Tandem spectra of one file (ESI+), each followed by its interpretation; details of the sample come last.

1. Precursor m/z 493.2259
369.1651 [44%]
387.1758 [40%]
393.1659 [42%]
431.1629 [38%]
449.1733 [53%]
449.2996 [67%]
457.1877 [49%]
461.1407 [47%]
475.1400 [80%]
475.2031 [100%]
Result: Ion formula probably C20H38NaO12+. This ion alone may not settle the call. tR 297 s.

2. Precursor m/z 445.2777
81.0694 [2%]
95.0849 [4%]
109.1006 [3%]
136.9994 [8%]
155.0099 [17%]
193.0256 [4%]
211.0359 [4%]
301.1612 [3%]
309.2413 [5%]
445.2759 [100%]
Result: Small ions: 109.1006 C8H13+, 95.0849 C7H11+, 81.0694 C6H9+. tR 507 s.

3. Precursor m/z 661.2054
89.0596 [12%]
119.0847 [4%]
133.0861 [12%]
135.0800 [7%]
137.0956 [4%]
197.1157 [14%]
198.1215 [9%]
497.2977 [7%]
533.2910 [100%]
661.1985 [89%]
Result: Small ions: 135.0800 C9H11O+, 89.0596 C4H9O2+. tR 384 s.

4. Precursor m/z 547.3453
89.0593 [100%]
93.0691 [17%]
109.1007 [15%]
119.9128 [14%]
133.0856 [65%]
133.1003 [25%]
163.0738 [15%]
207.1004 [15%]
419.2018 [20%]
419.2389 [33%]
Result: Small ions: 133.1003 C10H13+, 133.0856 C6H13O3+, 109.1007 C8H13+, 89.0593 C4H9O2+. tR 474 s.

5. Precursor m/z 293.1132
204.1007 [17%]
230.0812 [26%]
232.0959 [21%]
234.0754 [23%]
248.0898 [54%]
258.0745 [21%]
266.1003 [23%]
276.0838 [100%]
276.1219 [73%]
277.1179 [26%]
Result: Ion formula probably C14H17N2O5+. tR 110 s.

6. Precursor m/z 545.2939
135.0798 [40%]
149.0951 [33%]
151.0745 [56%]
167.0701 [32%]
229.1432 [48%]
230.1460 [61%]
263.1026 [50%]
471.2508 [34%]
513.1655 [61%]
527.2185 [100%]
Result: Small ions: 167.0701 C9H11O3+, 135.0798 C9H11O+. tR 412 s.

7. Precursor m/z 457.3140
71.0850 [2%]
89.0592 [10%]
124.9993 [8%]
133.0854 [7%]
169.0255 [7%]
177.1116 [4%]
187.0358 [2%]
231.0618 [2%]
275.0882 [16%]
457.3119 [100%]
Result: Small ions: 133.0854 C6H13O3+, 89.0592 C4H9O2+, 71.0850 C5H11+. tR 602 s.

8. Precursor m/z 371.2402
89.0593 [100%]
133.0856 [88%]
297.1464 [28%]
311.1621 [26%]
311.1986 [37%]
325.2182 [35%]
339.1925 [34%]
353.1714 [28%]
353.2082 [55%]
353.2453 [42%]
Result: Small ions: 133.0856 C6H13O3+, 89.0593 C4H9O2+. tR 540 s.

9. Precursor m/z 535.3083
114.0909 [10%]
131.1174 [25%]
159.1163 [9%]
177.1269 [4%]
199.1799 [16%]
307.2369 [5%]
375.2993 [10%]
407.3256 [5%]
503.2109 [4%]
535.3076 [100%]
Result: Composition C24H48NaO11+; not identified further. This ion alone may not settle the call. tR 417 s.

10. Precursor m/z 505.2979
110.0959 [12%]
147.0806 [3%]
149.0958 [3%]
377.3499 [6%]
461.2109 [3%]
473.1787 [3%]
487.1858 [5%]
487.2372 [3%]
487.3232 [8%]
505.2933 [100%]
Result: Small ions: 149.0958 C10H13O+, 110.0959 C7H12N+. tR 360 s.

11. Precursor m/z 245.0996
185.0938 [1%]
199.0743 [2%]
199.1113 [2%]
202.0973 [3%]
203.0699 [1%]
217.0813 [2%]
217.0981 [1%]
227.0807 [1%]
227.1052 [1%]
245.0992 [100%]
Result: Composition C9H18NaO6+; not identified further. This ion alone may not settle the call. tR 156 s.

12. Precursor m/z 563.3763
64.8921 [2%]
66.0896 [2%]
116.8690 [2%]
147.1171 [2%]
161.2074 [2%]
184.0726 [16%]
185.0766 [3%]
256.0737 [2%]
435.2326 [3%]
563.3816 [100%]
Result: Unknown. tR 448 s.

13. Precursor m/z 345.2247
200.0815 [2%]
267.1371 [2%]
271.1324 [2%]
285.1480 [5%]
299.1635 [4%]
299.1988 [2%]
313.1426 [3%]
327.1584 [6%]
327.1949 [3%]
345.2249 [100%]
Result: Probably not a sample metabolite as such: calcium adduct ion, CaC16H37N2OS+. Estimated probability 0.64. tR 427 s.

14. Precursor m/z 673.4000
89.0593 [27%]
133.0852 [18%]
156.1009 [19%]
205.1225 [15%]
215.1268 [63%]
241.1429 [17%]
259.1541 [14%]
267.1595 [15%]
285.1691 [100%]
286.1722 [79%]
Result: Likely formula C31H60O15 ([M+H]+, ion C31H61O15+). This scan alone may not settle the call. Estimated probability 0.91. tR 371 s.
Peak assignments: m/z 89.0593 C4H9O2+ | m/z 133.0852 C6H13O3+ | m/z 205.1225 C13H17O2+ | m/z 215.1268 C11H19O4+ | m/z 241.1429 C13H21O4+ | m/z 259.1541 C13H23O5+ | m/z 285.1691 C15H25O5+
Ranked candidates for C31H60O15 [M+H]+: O=C(O)CCCCCCCC(=O)OCCOCCOCCOCCOCCOCCOCCOCCOCCOCCOCCO (in silico), p=0.16 | not listed, p=0.84

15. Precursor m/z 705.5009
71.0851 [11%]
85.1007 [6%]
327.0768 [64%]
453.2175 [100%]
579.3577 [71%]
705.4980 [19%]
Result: Ion formula probably C45H70O4P+. Likely class: Organic phosphoric acids and derivatives. Estimated probability 0.67. tR 762 s.
Peak assignments: m/z 71.0851 C5H11+ | m/z 85.1007 C6H13+ | m/z 327.0768 C18H16O4P+ | m/z 453.2175 C27H34O4P+ | m/z 579.3577 C36H52O4P+ | m/z 705.4980 precursor
Ranked candidates for C45H69O4P [M+H]+: tris(2-nonylphenyl) phosphate, CCCCCCCCCc1ccccc1OP(=O)(Oc1ccccc1CCCCCCCCC)Oc1ccccc1CCCCCCCCC, p=0.09 | tris[2-(7-methyloctyl)phenyl] phosphate, CC(C)CCCCCCc1ccccc1OP(=O)(Oc1ccccc1CCCCCCC(C)C)Oc1ccccc1CCCCCCC(C)C, p=0.07 | tris(4-nonylphenyl) phosphate, CCCCCCCCCc1ccc(OP(=O)(Oc2ccc(CCCCCCCCC)cc2)Oc2ccc(CCCCCCCCC)cc2)cc1, p=0.07 | CCCCCCC(C)(C)c1ccc(OP(=O)(Oc2ccc(C(C)(C)CCCCCC)cc2)Oc2ccc(C(C)(C)CCCCCC)cc2)cc1 (in silico), p=0.04 | not listed, p=0.73

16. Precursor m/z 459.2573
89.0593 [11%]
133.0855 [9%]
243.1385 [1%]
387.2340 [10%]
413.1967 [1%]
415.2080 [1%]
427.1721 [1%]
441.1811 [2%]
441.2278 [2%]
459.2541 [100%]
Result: Small ions: 133.0855 C6H13O3+, 89.0593 C4H9O2+. tR 406 s.

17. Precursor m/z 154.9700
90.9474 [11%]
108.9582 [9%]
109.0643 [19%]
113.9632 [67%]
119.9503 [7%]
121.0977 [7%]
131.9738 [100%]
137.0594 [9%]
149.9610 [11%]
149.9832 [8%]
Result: Likely inorganic or metal-containing ion. Estimated probability 0.80. tR 880 s.

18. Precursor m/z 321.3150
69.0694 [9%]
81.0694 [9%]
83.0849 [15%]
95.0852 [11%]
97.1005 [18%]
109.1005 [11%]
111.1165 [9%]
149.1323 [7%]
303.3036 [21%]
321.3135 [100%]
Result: Probably FA 22:1, C22H42O2, as [M+H-H2O]+. Estimated probability 0.89. tR 693 s.
Peak assignments: m/z 69.0694 C5H9+ | m/z 81.0694 C6H9+ | m/z 83.0849 C6H11+ | m/z 95.0852 C7H11+ | m/z 97.1005 C7H13+ | m/z 109.1005 C8H13+ | m/z 111.1165 C8H15+ | m/z 149.1323 C11H17+ | m/z 303.3036 C22H39+ loss of H2O | m/z 321.3135 precursor

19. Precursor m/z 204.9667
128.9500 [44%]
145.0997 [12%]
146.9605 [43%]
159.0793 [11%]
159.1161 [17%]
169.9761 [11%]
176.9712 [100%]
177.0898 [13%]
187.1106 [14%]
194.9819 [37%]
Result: Likely inorganic or metal-containing ion. Estimated probability 0.80. tR 857 s.

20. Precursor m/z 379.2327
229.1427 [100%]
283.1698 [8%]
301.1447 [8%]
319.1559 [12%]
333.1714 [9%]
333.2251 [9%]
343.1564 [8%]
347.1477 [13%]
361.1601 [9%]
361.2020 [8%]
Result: [M+H]+ of C18H34O8; a weak lead is O=C(O)CCCCCCCCC(=O)OCCOCCOCCOCCO or something close to it. This scan alone may not settle the call. Estimated probability 0.52. tR 408 s.
Peak assignments: m/z 229.1427 C12H21O4+
Ranked candidates for C18H34O8 [M+H]+: O=C(O)CCCCCCCCC(=O)OCCOCCOCCOCCO, p=0.26 | not listed, p=0.74

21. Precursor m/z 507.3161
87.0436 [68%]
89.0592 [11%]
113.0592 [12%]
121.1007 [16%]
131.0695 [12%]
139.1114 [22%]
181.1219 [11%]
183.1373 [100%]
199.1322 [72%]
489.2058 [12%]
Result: Tentative formulas, best first: C25H47O10+ (86% of fragment height). If right, neutral C25H46O10, [M+H]+. Assuming C25H47O10+: main product ions: 199.1322 C11H19O3+, 183.1373 C11H19O2+, 181.1219 C11H17O2+, 139.1114 C9H15O+, 131.0695 C6H11O3+, 121.1007 C9H13+, 113.0592 C6H9O2+, 89.0592 C4H9O2+, 87.0436 C4H7O2+. tR 389 s.

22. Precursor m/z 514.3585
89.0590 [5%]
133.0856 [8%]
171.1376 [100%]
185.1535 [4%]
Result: [M+NH4]+ of C24H48O10; best candidate, uncertain: CCCCCCCC(=O)OCCOCCOCCOCCOCCOCCOCCOCCO. Estimated probability 0.67. tR 495 s.
Peak assignments: m/z 89.0590 C4H9O2+ | m/z 133.0856 C6H13O3+ | m/z 171.1376 C10H19O2+ | m/z 185.1535 C11H21O2+
Ranked candidates for C24H48O10 [M+NH4]+: CCCCCCCC(=O)OCCOCCOCCOCCOCCOCCOCCOCCO, p=0.67 | not listed, p=0.33

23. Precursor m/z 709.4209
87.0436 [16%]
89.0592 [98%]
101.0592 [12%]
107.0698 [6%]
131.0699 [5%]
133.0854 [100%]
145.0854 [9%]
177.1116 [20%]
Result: Ion formula probably C31H65O17+. This ion alone may not settle the call. Estimated probability 0.81. tR 252 s.
Peak assignments: m/z 87.0436 C4H7O2+ | m/z 89.0592 C4H9O2+ | m/z 101.0592 C5H9O2+ | m/z 107.0698 C4H11O3+ | m/z 131.0699 C6H11O3+ | m/z 133.0854 C6H13O3+ | m/z 145.0854 C7H13O3+ | m/z 177.1116 C8H17O4+

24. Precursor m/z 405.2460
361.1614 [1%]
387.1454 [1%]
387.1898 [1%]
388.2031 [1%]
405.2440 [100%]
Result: Composition C18H38NaO8+; not identified further. This ion alone may not settle the call. tR 289 s.

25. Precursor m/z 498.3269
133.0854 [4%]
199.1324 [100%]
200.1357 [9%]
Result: Likely formula C23H44O10 ([M+NH4]+, ion C23H48NO10+). Estimated probability 0.81. tR 380 s.
Peak assignments: m/z 133.0854 C6H13O3+ | m/z 199.1324 C11H19O3+

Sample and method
Source given for the study: environmental samples
Instrument: LTQ Orbitrap Elite
Sample metadata: extract: PPL solid-phase extraction; method: LC-MS/MS positive mode, LTQ Orbitrap Elite; setting: surf zone; latitude and longitude as deposited: 32.63 N, 117.14 W; material: seawater or river water
Study: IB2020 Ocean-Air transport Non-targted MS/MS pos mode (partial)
